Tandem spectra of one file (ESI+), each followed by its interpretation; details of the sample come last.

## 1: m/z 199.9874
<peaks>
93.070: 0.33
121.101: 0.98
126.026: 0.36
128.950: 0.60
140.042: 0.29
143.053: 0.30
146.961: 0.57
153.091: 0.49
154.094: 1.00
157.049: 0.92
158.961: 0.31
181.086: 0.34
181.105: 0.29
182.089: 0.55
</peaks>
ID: Likely iron adduct ion: FeC5H8N2O3+. A better scan would help confirm this. (p = 0.93). Eluted at 164 s.

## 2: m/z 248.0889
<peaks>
57.070: 0.05 [C4H9+]
71.085: 0.17 [C5H11+]
99.080: 0.11 [C6H11O+]
106.086: 0.50 [C4H12NO2+]
123.055: 0.08
124.073: 0.08 [C5H11NNaO+]
127.112: 0.19 [C8H15O+]
188.070: 0.05 [C11H10NO2+]
206.081: 0.04 [C11H12NO3+]
207.098: 0.04
208.094: 0.21
224.927: 0.04
230.079: 0.06 [C11H13NNaO3+]
248.089: 1.00 [C11H15NNaO4+ (precursor)]
</peaks>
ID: Ion formula probably C11H15NNaO4+. (p = 0.56). Eluted at 164 s.

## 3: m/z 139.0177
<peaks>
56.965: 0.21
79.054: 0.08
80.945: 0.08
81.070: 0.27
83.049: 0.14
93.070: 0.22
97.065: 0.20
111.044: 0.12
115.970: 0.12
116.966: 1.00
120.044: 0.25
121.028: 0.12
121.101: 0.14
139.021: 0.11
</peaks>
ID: No confident match or formula. Eluted at 164 s.

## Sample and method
Instrument: Q Exactive
Study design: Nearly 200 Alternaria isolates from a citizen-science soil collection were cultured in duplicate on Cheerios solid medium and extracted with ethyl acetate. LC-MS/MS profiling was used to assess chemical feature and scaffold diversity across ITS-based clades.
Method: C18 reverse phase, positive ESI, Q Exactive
Run type: blank
Data set: Chemical and Genetic Fungal Diversity
